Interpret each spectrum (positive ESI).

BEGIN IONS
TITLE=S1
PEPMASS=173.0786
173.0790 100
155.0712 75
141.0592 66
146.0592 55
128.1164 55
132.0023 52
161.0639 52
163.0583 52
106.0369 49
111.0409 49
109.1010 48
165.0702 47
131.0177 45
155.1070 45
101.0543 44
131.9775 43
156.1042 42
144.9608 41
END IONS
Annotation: Best ion formula, uncertain: C6H14NaO4+. The call may need more than this one scan. Some main peaks are unassigned, so the spectrum may be mixed. Elutes at 1.1 min.

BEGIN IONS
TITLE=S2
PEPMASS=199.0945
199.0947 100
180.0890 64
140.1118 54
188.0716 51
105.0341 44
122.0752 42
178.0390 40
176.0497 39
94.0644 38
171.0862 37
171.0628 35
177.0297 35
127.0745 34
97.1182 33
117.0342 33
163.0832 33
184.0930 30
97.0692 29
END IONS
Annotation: Best ion formula, uncertain: C8H16NaO4+. Another ion of the same compound would help confirm this. Some main peaks are unassigned, so the spectrum may be mixed. Elutes at 1.2 min.

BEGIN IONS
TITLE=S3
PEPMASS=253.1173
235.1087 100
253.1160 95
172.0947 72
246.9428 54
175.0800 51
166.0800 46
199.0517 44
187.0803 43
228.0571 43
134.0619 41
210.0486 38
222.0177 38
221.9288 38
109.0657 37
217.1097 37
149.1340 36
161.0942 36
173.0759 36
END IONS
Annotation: Best ion formula, uncertain: C12H17N2O4+. A better scan would help confirm this. Some main peaks are unassigned, so the spectrum may be mixed. Elutes at 1.1 min.

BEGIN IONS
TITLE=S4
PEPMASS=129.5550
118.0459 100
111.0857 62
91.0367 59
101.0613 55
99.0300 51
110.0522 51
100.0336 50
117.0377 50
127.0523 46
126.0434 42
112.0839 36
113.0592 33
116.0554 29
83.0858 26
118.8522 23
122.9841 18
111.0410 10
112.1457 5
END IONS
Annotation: Unassigned. Elutes at 1.2 min.

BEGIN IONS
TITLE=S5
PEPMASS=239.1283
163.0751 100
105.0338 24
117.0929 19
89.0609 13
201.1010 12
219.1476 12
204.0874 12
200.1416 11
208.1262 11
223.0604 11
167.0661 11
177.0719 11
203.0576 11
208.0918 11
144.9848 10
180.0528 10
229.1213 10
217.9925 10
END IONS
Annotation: Best ion formula, uncertain: C13H19O4+. Elutes at 1.1 min.

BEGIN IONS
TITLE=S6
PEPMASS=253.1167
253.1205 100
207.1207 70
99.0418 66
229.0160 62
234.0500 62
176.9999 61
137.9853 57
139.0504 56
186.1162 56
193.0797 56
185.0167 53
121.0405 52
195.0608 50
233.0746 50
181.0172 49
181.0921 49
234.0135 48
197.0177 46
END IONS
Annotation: Best ion formula, uncertain: C12H17N2O4+. A better scan would help confirm this. Some main peaks are unassigned, so the spectrum may be mixed. Elutes at 1.1 min.

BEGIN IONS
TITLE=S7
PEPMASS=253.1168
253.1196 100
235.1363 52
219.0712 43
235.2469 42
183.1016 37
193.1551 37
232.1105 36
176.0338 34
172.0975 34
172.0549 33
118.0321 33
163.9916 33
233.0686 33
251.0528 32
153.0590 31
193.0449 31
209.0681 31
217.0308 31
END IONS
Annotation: Best ion formula, uncertain: C12H17N2O4+. A better scan would help confirm this. Some main peaks are unassigned, so the spectrum may be mixed. Elutes at 1.1 min.

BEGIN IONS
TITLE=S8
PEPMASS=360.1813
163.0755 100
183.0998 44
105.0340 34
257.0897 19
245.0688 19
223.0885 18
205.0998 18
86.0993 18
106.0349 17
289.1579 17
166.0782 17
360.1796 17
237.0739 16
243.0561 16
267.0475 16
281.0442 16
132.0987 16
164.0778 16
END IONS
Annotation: Best ion formula, uncertain: C20H26NO5+. Elutes at 1.1 min.

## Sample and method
Species: Homo sapiens
Instrument: maXis (Bruker Daltonics maXis series)
Preparation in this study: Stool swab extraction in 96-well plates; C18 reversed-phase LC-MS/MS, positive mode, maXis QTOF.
Run details: material: human stool
Project: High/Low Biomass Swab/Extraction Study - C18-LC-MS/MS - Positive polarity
